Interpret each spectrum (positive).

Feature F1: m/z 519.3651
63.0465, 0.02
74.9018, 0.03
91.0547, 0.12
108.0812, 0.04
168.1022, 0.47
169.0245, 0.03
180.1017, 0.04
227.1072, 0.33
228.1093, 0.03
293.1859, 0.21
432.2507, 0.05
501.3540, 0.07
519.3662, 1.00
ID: Ion formula probably C29H52NaO6+. This scan alone may not settle the call. RT = 5.3 min

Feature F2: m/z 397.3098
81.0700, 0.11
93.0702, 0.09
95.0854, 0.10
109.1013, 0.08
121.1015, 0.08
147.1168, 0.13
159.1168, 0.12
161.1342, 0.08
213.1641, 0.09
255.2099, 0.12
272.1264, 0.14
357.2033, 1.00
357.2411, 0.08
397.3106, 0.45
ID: Composition C27H41O2+; not identified further. Some main peaks are unassigned, so the spectrum may be mixed. RT = 5.4 min

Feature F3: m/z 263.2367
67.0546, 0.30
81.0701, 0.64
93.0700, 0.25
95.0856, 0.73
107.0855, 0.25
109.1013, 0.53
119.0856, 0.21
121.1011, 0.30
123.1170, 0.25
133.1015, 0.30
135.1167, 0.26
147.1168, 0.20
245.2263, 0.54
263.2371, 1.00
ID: Composition C18H31O+; not identified further. Estimated probability 1.00. RT = 5.4 min.
Annotated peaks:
- m/z 67.0546 C5H7+
- m/z 81.0701 C6H9+
- m/z 93.0700 C7H9+
- m/z 95.0856 C7H11+
- m/z 107.0855 C8H11+
- m/z 109.1013 C8H13+
- m/z 119.0856 C9H11+
- m/z 121.1011 C9H13+
- m/z 123.1170 C9H15+
- m/z 133.1015 C10H13+
- m/z 135.1167 C10H15+
- m/z 147.1168 C11H15+
- m/z 245.2263 C18H29+
- m/z 263.2371 precursor

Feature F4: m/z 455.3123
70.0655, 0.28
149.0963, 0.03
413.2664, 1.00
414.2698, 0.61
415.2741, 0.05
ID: Losses from the precursor: C3H6 to 413.2664. Small ions: 70.0655 C4H8N+. Possible markers: 70.0655 (proline immonium). RT = 5.4 min

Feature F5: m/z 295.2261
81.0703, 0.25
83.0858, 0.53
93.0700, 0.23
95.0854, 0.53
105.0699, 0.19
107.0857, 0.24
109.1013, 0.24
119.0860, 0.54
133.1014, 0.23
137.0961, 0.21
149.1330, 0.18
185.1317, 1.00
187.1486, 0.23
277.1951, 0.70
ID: Ion formula probably C18H31O3+. Estimated probability 0.85. RT = 5.4 min.
Structure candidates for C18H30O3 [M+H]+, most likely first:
- CCC(=CCCC(C)=CC(=O)OC)CCCC1OC1(C)C 22%
- CC(=O)OCCC1C2(C)CCCC(C)(C)C2CC2OC21C 6%
- other 72%
Annotated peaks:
- m/z 81.0703 C6H9+
- m/z 83.0858 C6H11+
- m/z 93.0700 C7H9+
- m/z 95.0854 C7H11+
- m/z 105.0699 C8H9+
- m/z 107.0857 C8H11+
- m/z 109.1013 C8H13+
- m/z 119.0860 C9H11+
- m/z 133.1014 C10H13+
- m/z 137.0961 C9H13O+
- m/z 149.1330 C11H17+

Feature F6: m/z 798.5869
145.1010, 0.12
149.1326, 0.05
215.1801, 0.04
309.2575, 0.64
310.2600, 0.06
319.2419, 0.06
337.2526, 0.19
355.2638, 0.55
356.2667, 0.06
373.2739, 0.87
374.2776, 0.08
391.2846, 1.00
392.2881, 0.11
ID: Likely 12-Ketolithocholic acid, CC(CCC(=O)O)C1CCC2C3CCC4CC(O)CCC4(C)C3CC(=O)C12C or a close isomer (C24H38O4, [2M+NH4]+). Class: Steroids and steroid derivatives. Another ion of the same compound would help confirm this. Estimated probability 0.77. RT = 5.4 min.
Annotated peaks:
- m/z 145.1010 C11H13+
- m/z 149.1326 C11H17+
- m/z 309.2575 C23H33+
- m/z 319.2419 C24H31+
- m/z 337.2526 C24H33O+
- m/z 355.2638 C24H35O2+
- m/z 373.2739 C24H37O3+
- m/z 391.2846 C24H39O4+

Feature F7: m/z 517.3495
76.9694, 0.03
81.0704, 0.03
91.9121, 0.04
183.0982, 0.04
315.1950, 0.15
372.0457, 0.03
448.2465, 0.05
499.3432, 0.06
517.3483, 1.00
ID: Ion formula probably C29H50NaO6+. This scan alone may not settle the call. RT = 5.4 min

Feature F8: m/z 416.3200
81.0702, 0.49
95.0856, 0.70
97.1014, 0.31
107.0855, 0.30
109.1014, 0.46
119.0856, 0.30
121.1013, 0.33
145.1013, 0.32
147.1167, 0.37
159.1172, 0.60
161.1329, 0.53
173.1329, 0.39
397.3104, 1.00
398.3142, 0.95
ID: Small ions: 173.1329 C13H17+, 161.1329 C12H17+, 159.1172 C12H15+, 147.1167 C11H15+, 145.1013 C11H13+, 121.1013 C9H13+, 119.0856 C9H11+, 109.1014 C8H13+, 107.0855 C8H11+, 97.1014 C7H13+, 95.0856 C7H11+, 81.0702 C6H9+. RT = 5.4 min

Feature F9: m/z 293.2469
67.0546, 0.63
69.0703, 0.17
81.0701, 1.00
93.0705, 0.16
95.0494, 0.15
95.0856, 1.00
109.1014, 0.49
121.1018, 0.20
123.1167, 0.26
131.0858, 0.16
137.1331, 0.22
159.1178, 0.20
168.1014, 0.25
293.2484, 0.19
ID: A weak lead: FA 18:3 methyl ester, C19H32O2, [M+H]+. Estimated probability 0.58. RT = 5.5 min.
Annotated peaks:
- m/z 67.0546 C5H7+
- m/z 69.0703 C5H9+
- m/z 81.0701 C6H9+
- m/z 93.0705 C7H9+
- m/z 95.0494 C6H7O+
- m/z 95.0856 C7H11+
- m/z 109.1014 C8H13+
- m/z 121.1018 C9H13+
- m/z 123.1167 C9H15+
- m/z 131.0858 C10H11+
- m/z 137.1331 C10H17+
- m/z 159.1178 C12H15+
- m/z 293.2484 precursor

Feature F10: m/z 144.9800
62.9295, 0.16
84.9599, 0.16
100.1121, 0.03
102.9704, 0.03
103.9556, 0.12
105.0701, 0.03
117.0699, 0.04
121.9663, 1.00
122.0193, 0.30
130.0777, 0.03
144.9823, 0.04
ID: Likely inorganic or metal-containing ion. Estimated probability 0.80. RT = 5.5 min

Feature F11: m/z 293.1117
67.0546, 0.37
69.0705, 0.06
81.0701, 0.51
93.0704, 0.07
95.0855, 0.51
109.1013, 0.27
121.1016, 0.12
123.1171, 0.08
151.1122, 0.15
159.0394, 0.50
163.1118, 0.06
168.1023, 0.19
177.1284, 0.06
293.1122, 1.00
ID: Small ions: 168.1023 C9H14NO2+, 163.1118 C11H15O+, 151.1122 C10H15O+, 123.1171 C9H15+, 121.1016 C9H13+, 109.1013 C8H13+, 95.0855 C7H11+, 93.0704 C7H9+, 81.0701 C6H9+, 69.0705 C5H9+, 67.0546 C5H7+. RT = 5.6 min

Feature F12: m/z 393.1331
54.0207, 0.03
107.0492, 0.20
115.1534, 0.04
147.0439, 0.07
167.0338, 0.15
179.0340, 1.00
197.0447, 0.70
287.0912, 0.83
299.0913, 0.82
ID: [M+H]+ of C23H20O6; a weak lead is methylphelligrin A, COc1cc2c(c(O)c1Cc1ccccc1O)C(=O)CC(c1ccc(O)cc1)O2 or something close to it. Estimated probability 0.52. RT = 5.6 min.
Structure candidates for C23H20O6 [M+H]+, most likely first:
- COc1cc(O)c(Cc2ccccc2O)c(O)c1C(=O)C=Cc1ccc(O)cc1 17%
- methylphelligrin A, COc1cc2c(c(O)c1Cc1ccccc1O)C(=O)CC(c1ccc(O)cc1)O2 14%
- Methylphelligrin B, COc1cc(O)c2c(c1Cc1ccccc1O)OC(c1ccc(O)cc1)CC2=O 11%
- COc1cc(O)c(Cc2ccccc2O)c2c1C(=O)CC(c1ccc(O)cc1)O2 (in silico) 10%
- other 48%
Annotated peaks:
- m/z 107.0492 C7H7O+
- m/z 147.0439 C9H7O2+
- m/z 167.0338 C8H7O4+
- m/z 179.0340 C9H7O4+
- m/z 197.0447 C9H9O5+
- m/z 287.0912 C16H15O5+
- m/z 299.0913 C17H15O5+

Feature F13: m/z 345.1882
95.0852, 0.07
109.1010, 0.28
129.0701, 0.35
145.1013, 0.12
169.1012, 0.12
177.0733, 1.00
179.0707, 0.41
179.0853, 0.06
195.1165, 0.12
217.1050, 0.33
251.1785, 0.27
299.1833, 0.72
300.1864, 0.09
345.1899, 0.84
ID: Ion C21H29O2S+, likely [M+H]+ of C21H28O2S; structure open. Class: Prenol lipids. Estimated probability 0.86. RT = 5.6 min.
Annotated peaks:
- m/z 95.0852 C7H11+
- m/z 109.1010 C8H13+
- m/z 129.0701 C10H9+
- m/z 145.1013 C11H13+
- m/z 169.1012 C13H13+
- m/z 177.0733 C11H13S+
- m/z 179.0853 C14H11+
- m/z 195.1165 C15H15+
- m/z 217.1050 C14H17S+
- m/z 299.1833 C20H27S+
- m/z 345.1899 precursor

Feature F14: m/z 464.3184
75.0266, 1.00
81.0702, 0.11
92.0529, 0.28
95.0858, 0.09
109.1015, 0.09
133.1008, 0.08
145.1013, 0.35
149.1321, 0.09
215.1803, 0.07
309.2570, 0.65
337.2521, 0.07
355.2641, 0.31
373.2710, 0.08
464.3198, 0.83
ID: Ion C27H46NO3S+, likely [M+H]+ of C27H45NO3S; structure open. Class: Steroids and steroid derivatives. Estimated probability 0.89. RT = 5.6 min.
Structure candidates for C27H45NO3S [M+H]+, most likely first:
- CSCCNC(=O)CCC(C)C1CCC2C3CCC4CC(O)CCC4(C)C3CC(=O)C12C (in silico) 12%
- other 88%
Annotated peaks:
- m/z 75.0266 C3H7S+
- m/z 81.0702 C6H9+
- m/z 92.0529 C3H10NS+
- m/z 95.0858 C7H11+
- m/z 109.1015 C8H13+
- m/z 133.1008 C10H13+
- m/z 145.1013 C11H13+
- m/z 149.1321 C11H17+
- m/z 215.1803 C16H23+
- m/z 309.2570 C23H33+
- m/z 337.2521 C24H33O+
- m/z 355.2641 C24H35O2+
- m/z 464.3198 precursor

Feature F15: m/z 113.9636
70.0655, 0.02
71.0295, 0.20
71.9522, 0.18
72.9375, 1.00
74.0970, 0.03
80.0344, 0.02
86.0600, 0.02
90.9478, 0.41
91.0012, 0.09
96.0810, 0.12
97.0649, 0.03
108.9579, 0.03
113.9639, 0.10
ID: Probably not a sample metabolite as such: iron adduct ion, FeC2H4NO+. Estimated probability 0.97. RT = 5.6 min

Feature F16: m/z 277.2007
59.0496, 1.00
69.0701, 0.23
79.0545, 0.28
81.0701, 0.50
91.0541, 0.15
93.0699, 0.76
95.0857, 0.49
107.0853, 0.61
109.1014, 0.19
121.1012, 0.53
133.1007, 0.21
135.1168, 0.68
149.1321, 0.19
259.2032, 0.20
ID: Ion C14H29O5+, likely [M+H]+ of C14H28O5; structure open. Estimated probability 0.76. RT = 5.7 min.
Annotated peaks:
- m/z 59.0496 C3H7O+
- m/z 69.0701 C5H9+
- m/z 79.0545 C6H7+
- m/z 81.0701 C6H9+
- m/z 91.0541 C7H7+
- m/z 93.0699 C7H9+
- m/z 95.0857 C7H11+
- m/z 107.0853 C8H11+
- m/z 109.1014 C8H13+
- m/z 121.1012 C9H13+
- m/z 133.1007 C10H13+
- m/z 135.1168 C10H15+
- m/z 149.1321 C11H17+

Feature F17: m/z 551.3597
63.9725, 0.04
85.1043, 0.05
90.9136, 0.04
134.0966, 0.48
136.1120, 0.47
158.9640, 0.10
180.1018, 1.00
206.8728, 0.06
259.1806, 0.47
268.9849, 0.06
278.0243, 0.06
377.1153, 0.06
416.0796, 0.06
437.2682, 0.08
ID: Small ions: 136.1120 C9H14N+, 134.0966 C9H12N+. RT = 5.7 min

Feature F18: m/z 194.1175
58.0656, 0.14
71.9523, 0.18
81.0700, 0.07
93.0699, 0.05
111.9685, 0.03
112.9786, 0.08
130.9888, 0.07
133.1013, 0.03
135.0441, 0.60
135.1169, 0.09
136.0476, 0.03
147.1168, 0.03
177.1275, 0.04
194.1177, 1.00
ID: Ion C11H16NO2+, likely [M]+ of C11H16NO2; structure open. Estimated probability 0.78. RT = 5.7 min.
Structure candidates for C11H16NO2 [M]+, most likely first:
- (4-carboxyphenyl)methyl-trimethylazanium, C[N+](C)(C)Cc1ccc(C(=O)O)cc1 48%
- (3-carboxyphenyl)methyl-trimethylazanium, C[N+](C)(C)Cc1cccc(C(=O)O)c1 3%
- other 49%
Annotated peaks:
- m/z 58.0656 C3H8N+
- m/z 81.0700 C6H9+
- m/z 93.0699 C7H9+
- m/z 133.1013 C10H13+
- m/z 135.0441 C8H7O2+
- m/z 135.1169 C10H15+
- m/z 194.1177 precursor

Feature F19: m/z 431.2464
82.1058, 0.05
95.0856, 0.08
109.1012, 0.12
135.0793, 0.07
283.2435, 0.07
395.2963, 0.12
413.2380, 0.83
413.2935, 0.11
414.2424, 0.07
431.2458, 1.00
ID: Small ions: 109.1012 C8H13+, 95.0856 C7H11+. RT = 5.7 min

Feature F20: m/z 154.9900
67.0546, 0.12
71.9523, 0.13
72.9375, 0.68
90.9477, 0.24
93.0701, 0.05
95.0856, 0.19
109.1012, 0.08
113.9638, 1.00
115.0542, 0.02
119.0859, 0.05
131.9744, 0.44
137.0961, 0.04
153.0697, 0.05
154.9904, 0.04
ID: Likely inorganic or metal-containing ion. Estimated probability 0.80. RT = 5.7 min

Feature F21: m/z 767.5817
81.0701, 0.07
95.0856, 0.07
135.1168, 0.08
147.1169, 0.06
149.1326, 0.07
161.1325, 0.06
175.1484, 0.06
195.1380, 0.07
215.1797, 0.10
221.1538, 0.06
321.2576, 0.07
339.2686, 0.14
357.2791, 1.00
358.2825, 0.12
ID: [M+H]+ of C48H78O7; a weak lead is CC(CCC(=O)OC1CCC2(C)C(CCC3C2CC(O)C2(C)C(C(C)CCC(=O)O)CCC32)C1)C1CCC2C3CCC4CC(O)CCC4(C)C3CC(O)C12C or something close to it. Estimated probability 0.51. RT = 5.8 min.
Annotated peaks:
- m/z 81.0701 C6H9+
- m/z 95.0856 C7H11+
- m/z 135.1168 C10H15+
- m/z 147.1169 C11H15+
- m/z 149.1326 C11H17+
- m/z 161.1325 C12H17+
- m/z 175.1484 C13H19+
- m/z 195.1380 C12H19O2+
- m/z 215.1797 C16H23+
- m/z 221.1538 C14H21O2+
- m/z 321.2576 C24H33+
- m/z 339.2686 C24H35O+
- m/z 357.2791 C24H37O2+

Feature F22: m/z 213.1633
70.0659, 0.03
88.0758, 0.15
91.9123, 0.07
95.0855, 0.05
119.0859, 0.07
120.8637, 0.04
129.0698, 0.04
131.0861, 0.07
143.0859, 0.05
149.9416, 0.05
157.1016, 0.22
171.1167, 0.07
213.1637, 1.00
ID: Losses from the precursor: C3H6 to 171.1167, C4H8 to 157.1016. Small ions: 171.1167 C13H15+, 157.1016 C12H13+, 143.0859 C11H11+, 131.0861 C10H11+, 129.0698 C10H9+, 119.0859 C9H11+, 95.0855 C7H11+. RT = 5.8 min

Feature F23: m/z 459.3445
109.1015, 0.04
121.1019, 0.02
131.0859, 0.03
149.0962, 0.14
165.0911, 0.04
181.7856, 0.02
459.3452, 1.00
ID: Ion formula probably C29H47O4+. This scan alone may not settle the call. Estimated probability 0.70. RT = 5.8 min.
Structure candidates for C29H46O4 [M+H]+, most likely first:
- CC(C)CCCC(C)C1CCC2C3C(=O)C=C4CC(O)(CC(=O)O)CCC4(C)C3CCC12C 10%
- other 90%
Annotated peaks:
- m/z 109.1015 C8H13+
- m/z 121.1019 C9H13+
- m/z 131.0859 C10H11+
- m/z 149.0962 C10H13O+
- m/z 165.0911 C10H13O2+
- m/z 459.3452 precursor

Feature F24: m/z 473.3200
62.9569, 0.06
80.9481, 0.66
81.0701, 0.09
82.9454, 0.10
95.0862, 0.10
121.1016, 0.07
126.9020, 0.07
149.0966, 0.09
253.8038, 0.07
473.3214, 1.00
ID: Small ions: 149.0966 C10H13O+, 121.1016 C9H13+, 95.0862 C7H11+, 81.0701 C6H9+. RT = 5.8 min

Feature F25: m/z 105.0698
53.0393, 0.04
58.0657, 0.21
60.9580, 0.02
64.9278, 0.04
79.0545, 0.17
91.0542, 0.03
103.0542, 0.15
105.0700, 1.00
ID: Composition C8H9+; not identified further. This scan alone may not settle the call. RT = 5.8 min

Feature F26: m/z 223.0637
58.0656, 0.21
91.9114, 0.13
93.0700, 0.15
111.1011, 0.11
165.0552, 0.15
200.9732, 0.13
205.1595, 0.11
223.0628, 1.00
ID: Likely inorganic or metal-containing ion. This scan alone may not settle the call. Estimated probability 0.78. RT = 5.9 min

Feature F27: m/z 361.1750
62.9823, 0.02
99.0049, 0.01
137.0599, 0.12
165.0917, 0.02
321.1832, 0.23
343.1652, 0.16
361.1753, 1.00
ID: Tentative formulas, best first: C15H31NaO6P+ 0.17. Losses from the precursor: H2O to 343.1652. Small ions: 165.0917 C10H13O2+. RT = 5.9 min

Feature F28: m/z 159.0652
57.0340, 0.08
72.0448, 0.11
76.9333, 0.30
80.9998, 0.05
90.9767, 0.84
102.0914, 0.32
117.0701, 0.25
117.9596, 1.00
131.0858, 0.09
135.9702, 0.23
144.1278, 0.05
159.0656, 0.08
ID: Likely inorganic or metal-containing ion. Estimated probability 0.80. RT = 5.9 min

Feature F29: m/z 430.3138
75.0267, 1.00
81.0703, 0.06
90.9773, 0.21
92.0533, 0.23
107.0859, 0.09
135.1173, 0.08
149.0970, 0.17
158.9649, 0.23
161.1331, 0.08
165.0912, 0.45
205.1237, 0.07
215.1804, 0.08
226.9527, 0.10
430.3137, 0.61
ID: Likely CSCCNC(=O)CCC(C)C1CCC2C3CCC4CC(O)CCC4(C)C3CC(O)C12C (C27H47NO3S, [M+H-2H2O]+). Estimated probability 0.71. RT = 6.0 min.
Structure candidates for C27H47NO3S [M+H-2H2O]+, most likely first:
- CSCCNC(=O)CCC(C)C1CCC2C3CCC4CC(O)CCC4(C)C3CC(O)C12C 71%
- other 29%
Annotated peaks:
- m/z 75.0267 C3H7S+
- m/z 81.0703 C6H9+
- m/z 92.0533 C3H10NS+
- m/z 107.0859 C8H11+
- m/z 135.1173 C10H15+
- m/z 149.0970 C10H13O+
- m/z 161.1331 C12H17+
- m/z 215.1804 C16H23+
- m/z 430.3137 precursor

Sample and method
Source: Rattus norvegicus
Acquired on: Q Exactive
Preparation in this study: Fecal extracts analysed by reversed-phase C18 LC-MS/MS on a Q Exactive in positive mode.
Setting: normal light-dark cycle
Material: feces
Treatment: prebiotic diet
Data set: ONR Primary - Rat - fecal
